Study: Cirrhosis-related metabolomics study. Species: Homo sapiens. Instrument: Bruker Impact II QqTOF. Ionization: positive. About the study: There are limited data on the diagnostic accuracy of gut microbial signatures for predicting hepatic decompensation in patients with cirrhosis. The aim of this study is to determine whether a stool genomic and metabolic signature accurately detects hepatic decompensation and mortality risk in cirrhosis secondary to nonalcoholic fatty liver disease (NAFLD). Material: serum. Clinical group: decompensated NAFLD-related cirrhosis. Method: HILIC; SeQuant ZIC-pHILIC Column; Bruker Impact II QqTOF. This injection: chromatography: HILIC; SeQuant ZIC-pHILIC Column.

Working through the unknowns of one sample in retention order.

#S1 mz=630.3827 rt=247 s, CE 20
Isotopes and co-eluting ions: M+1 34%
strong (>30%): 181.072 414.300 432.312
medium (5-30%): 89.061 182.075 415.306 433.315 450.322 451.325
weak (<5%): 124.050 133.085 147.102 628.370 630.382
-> Neutral losses: C6H12O6 to 450.322. Fragments with one fitting formula: 89.061 C4H9O2+. Formula: undetermined. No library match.

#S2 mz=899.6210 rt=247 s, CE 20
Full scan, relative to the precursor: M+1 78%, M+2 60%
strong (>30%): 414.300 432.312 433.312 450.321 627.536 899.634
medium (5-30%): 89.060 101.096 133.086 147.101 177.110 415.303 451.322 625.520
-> Fragments with one fitting formula: 89.060 C4H9O2+. Commonly read as 89.060 (polyethylene glycol unit), though other structures fit. Formula: undetermined. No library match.

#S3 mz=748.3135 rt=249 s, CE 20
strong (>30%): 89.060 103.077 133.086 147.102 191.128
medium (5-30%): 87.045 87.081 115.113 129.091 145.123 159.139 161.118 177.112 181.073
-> Fragments with one fitting formula: 159.139 C9H19O2+, 115.113 C7H15O+, 103.077 C5H11O2+, 89.060 C4H9O2+, 87.045 C4H7O2+. Commonly read as 89.060 (polyethylene glycol unit), though other structures fit. Formula: undetermined. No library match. The spectrum may be mixed.

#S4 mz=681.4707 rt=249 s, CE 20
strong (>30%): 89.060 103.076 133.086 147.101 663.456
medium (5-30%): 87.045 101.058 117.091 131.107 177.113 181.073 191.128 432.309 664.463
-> Fragments with one fitting formula: 89.060 C4H9O2+, 87.045 C4H7O2+. Commonly read as 89.060 (polyethylene glycol unit), though other structures fit. Formula: undetermined. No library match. The spectrum may be mixed.

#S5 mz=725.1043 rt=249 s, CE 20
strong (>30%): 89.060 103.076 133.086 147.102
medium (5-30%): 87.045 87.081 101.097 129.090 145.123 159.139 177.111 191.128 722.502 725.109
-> Fragments with one fitting formula: 159.139 C9H19O2+, 103.076 C5H11O2+, 89.060 C4H9O2+, 87.045 C4H7O2+. Commonly read as 89.060 (polyethylene glycol unit), though other structures fit. Formula: undetermined. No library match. The spectrum may be mixed.

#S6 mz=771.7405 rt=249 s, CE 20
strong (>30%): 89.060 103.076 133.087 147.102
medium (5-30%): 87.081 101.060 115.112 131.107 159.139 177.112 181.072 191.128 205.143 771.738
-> Fragments with one fitting formula: 159.139 C9H19O2+, 133.087 C6H13O3+, 103.076 C5H11O2+, 89.060 C4H9O2+. Commonly read as 133.087 (polyethylene glycol unit), 89.060 (polyethylene glycol unit), though other structures fit. Formula: undetermined. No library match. The spectrum may be mixed.

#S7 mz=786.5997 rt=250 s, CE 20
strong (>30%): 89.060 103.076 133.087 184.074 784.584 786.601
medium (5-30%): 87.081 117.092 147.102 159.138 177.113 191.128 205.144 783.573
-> Best ion formula, uncertain: C44H85NO8P+. Class: Glycerophospholipids. (p = 0.80) The spectrum may be mixed.
Fragment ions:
- 786.601 = precursor
- 205.144 = C10H21O4+
- 191.128 = C9H19O4+
- 184.074 = C5H15NO4P+
- 159.138 = C9H19O2+
- 147.102 = C7H15O3+
- 117.092 = C6H13O2+
- 103.076 = C5H11O2+
- 87.081 = C5H11O+

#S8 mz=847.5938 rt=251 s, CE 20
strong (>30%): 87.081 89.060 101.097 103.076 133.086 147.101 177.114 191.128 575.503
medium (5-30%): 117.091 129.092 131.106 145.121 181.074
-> Fragments with one fitting formula: 129.092 C7H13O2+, 101.097 C6H13O+, 89.060 C4H9O2+. Commonly read as 89.060 (polyethylene glycol unit), though other structures fit. Formula: undetermined. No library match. The spectrum may be mixed.

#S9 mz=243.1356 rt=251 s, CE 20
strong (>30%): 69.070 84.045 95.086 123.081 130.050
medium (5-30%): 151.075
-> Best ion formula, uncertain: C11H19N2O4+. A better scan would help confirm this. (p = 0.79).
Fragment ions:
- 151.075 = C9H11O2+ (C2H8N2O2 lost)
- 130.050 = C5H8NO3+
- 123.081 = C8H11O+
- 95.086 = C7H11+
- 84.045 = C4H6NO+
- 69.070 = C5H9+

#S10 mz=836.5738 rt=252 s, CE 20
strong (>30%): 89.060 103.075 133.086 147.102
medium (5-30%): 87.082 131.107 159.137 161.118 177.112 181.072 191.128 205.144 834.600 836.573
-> Fragments with one fitting formula: 89.060 C4H9O2+, 87.082 C5H11O+. Commonly read as 89.060 (polyethylene glycol unit), though other structures fit. Formula: undetermined. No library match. The spectrum may be mixed.

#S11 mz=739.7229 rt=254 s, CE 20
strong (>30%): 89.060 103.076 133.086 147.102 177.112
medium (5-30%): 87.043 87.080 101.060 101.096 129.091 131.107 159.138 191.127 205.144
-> Fragments with one fitting formula: 89.060 C4H9O2+, 87.043 C4H7O2+. Commonly read as 89.060 (polyethylene glycol unit), though other structures fit. Formula: undetermined. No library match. The spectrum may be mixed.

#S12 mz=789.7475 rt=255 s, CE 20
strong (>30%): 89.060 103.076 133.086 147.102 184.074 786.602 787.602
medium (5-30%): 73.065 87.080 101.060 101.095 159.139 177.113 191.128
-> Fragments with one fitting formula: 89.060 C4H9O2+. Commonly read as 89.060 (polyethylene glycol unit), though other structures fit. Formula: undetermined. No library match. The spectrum may be mixed.

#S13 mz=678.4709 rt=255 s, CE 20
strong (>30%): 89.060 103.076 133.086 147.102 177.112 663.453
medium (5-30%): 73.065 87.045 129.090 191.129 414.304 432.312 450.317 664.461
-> Best ion formula, uncertain: C35H69NO9P+. The call may need more than this one scan. (p = 0.75) The spectrum may be mixed.
Fragment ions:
- 664.461 = C34H67NO9P+ (CH2 lost)
- 191.129 = C9H19O4+
- 147.102 = C7H15O3+
- 129.090 = C7H13O2+
- 103.076 = C5H11O2+
- 87.045 = C4H7O2+
- 73.065 = C4H9O+

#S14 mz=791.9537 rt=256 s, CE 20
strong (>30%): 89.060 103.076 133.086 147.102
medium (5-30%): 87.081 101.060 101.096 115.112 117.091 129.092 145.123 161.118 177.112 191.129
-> Fragments with one fitting formula: 145.123 C8H17O2+, 103.076 C5H11O2+, 89.060 C4H9O2+. Commonly read as 89.060 (polyethylene glycol unit), though other structures fit. Formula: undetermined. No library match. The spectrum may be mixed.

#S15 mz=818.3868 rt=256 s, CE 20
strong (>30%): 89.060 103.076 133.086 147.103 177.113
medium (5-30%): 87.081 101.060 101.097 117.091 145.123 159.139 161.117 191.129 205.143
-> Fragments with one fitting formula: 159.139 C9H19O2+, 147.103 C7H15O3+, 89.060 C4H9O2+, 87.081 C5H11O+. Commonly read as 89.060 (polyethylene glycol unit), though other structures fit. Formula: undetermined. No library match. The spectrum may be mixed.

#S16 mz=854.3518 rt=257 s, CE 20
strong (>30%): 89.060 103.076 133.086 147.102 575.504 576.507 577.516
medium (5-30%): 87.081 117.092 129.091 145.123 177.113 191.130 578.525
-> Fragments with one fitting formula: 89.060 C4H9O2+. Commonly read as 89.060 (polyethylene glycol unit), though other structures fit. Formula: undetermined. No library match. The spectrum may be mixed.

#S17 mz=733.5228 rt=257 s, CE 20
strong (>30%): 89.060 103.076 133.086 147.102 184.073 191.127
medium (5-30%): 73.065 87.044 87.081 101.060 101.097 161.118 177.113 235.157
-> Fragments with one fitting formula: 161.118 C8H17O3+, 101.097 C6H13O+, 89.060 C4H9O2+, 87.044 C4H7O2+. Commonly read as 89.060 (polyethylene glycol unit), though other structures fit. Candidate ion formulas, none certain: C43H73O9+ 0.18. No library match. The spectrum may be mixed.

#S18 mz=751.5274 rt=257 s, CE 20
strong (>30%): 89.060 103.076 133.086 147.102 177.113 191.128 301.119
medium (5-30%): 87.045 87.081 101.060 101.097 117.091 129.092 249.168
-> Fragments with one fitting formula: 89.060 C4H9O2+, 87.045 C4H7O2+. Commonly read as 89.060 (polyethylene glycol unit), though other structures fit. Formula: undetermined. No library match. The spectrum may be mixed.

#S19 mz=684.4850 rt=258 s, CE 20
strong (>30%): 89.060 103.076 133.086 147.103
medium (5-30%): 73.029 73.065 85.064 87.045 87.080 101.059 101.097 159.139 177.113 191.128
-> Fragments with one fitting formula: 159.139 C9H19O2+, 147.103 C7H15O3+, 89.060 C4H9O2+, 87.045 C4H7O2+, 73.029 C3H5O2+. Commonly read as 89.060 (polyethylene glycol unit), though other structures fit. Candidate ion formulas, none certain: C34H71NO10P+ 0.10. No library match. The spectrum may be mixed.

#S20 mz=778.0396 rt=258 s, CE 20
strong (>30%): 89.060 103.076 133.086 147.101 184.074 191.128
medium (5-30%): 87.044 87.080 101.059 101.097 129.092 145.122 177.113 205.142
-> Fragments with one fitting formula: 101.097 C6H13O+, 89.060 C4H9O2+, 87.044 C4H7O2+. Commonly read as 89.060 (polyethylene glycol unit), though other structures fit. Formula: undetermined. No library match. The spectrum may be mixed.

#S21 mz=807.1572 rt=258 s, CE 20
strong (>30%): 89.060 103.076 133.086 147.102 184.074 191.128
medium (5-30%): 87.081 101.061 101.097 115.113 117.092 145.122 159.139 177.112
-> Fragments with one fitting formula: 159.139 C9H19O2+, 117.092 C6H13O2+, 115.113 C7H15O+, 89.060 C4H9O2+. Commonly read as 89.060 (polyethylene glycol unit), though other structures fit. Formula: undetermined. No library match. The spectrum may be mixed.

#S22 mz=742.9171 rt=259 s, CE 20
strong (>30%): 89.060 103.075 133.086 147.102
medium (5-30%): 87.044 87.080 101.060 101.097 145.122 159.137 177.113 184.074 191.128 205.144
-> Fragments with one fitting formula: 89.060 C4H9O2+, 87.044 C4H7O2+. Commonly read as 89.060 (polyethylene glycol unit), though other structures fit. Formula: undetermined. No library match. The spectrum may be mixed.

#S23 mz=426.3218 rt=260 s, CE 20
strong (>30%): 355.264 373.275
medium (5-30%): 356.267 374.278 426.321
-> Likely cholic acid, CC(CCC(=O)O)C1CCC2C3C(O)CC4CC(O)CCC4(C)C3CC(O)C12C or a close isomer (C24H40O5, [M+NH4]+). Class: Steroids and steroid derivatives. (p = 0.86).
Fragment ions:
- 426.321 = precursor
- 373.275 = C24H37O3+ (2 H2O + NH3 lost)
- 355.264 = C24H35O2+ (H9NO3 lost)
Possible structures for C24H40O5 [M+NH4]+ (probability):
- cholic acid, CC(CCC(=O)O)C1CCC2C3C(O)CC4CC(O)CCC4(C)C3CC(O)C12C (0.31)
- avicholic acid, CC(CCC(=O)O)C1C(O)CC2C3C(O)CC4CC(O)CCC4(C)C3CCC21C (0.09)
- 1,3,12-Trihydroxycholan-24-oic acid, CC(CCC(=O)O)C1CCC2C3CCC4CC(O)CC(O)C4(C)C3CC(O)C12C (0.08)
- Cygnocholic acid, CC(CCC(=O)O)C1CC(O)C2C3C(O)CC4CC(O)CCC4(C)C3CCC12C (0.06)
- 1beta,3alpha,7alpha-Trihydroxy-5beta-cholan-24-oic Acid, CC(CCC(=O)O)C1CCC2C3C(O)CC4CC(O)CC(O)C4(C)C3CCC12C (0.06)
- not listed (0.40)

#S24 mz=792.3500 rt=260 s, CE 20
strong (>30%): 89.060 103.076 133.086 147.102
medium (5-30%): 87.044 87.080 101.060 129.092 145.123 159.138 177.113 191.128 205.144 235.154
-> Fragments with one fitting formula: 129.092 C7H13O2+, 103.076 C5H11O2+, 89.060 C4H9O2+, 87.044 C4H7O2+. Commonly read as 89.060 (polyethylene glycol unit), though other structures fit. Formula: undetermined. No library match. The spectrum may be mixed.

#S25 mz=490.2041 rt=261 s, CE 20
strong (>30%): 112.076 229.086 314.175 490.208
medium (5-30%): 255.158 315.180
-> Best ion formula, uncertain: C25H32NO9+. (p = 0.66).
Fragment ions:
- 490.208 = precursor
- 314.175 = C19H24NO3+
- 229.086 = C14H13O3+
- 112.076 = C6H10NO+

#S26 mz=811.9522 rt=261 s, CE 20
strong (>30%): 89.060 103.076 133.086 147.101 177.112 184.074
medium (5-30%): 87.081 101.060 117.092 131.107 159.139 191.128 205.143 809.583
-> Fragments with one fitting formula: 89.060 C4H9O2+. Commonly read as 89.060 (polyethylene glycol unit), though other structures fit. Formula: undetermined. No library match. The spectrum may be mixed.

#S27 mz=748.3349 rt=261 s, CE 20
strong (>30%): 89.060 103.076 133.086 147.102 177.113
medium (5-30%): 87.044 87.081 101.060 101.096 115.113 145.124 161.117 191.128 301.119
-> Fragments with one fitting formula: 145.124 C8H17O2+, 103.076 C5H11O2+, 89.060 C4H9O2+, 87.044 C4H7O2+. Commonly read as 89.060 (polyethylene glycol unit), though other structures fit. Candidate ion formulas, none certain: C41H50NO12+ 0.14; C34H54NO17+ 0.08. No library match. The spectrum may be mixed.

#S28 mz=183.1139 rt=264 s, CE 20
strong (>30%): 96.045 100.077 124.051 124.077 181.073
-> Composition C9H15N2O2+; not identified further. A better scan would help confirm this. (p = 0.93).
Fragment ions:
- 124.077 = C7H10NO+ (C2H5NO lost)
- 124.051 = C7H8O2+•
- 100.077 = C5H10NO+ (C4H5NO lost)
- 96.045 = C5H6NO+ (C4H9NO lost)
Possible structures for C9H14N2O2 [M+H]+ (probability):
- CC(=O)NCCCN1CC=CC1=O (in silico) (0.11)
- not listed (0.89)

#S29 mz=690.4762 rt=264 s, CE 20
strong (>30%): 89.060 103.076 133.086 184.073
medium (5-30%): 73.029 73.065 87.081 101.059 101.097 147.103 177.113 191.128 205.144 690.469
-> Fragments with one fitting formula: 147.103 C7H15O3+, 89.060 C4H9O2+, 73.029 C3H5O2+. Commonly read as 89.060 (polyethylene glycol unit), though other structures fit. Formula: undetermined. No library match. The spectrum may be mixed.
